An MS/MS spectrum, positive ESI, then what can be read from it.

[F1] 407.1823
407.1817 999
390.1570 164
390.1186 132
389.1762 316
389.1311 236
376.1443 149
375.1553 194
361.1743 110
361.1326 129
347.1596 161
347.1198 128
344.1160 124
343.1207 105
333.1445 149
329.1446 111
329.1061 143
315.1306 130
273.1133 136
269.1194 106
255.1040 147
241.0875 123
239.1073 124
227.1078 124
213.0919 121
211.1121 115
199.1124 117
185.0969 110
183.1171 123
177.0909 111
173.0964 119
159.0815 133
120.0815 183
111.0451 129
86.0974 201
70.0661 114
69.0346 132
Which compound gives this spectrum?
Likely calcium adduct ion: CaC17H32N2O5Na+. It comes off at 285 s.

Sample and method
Listed for the study as a whole: Synechococcus, environmental samples
Instrument: Q Exactive
Method: Pos mode, MS2
Title: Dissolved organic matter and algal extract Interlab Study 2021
Keywords: Marine water, Phytoplankton
Repository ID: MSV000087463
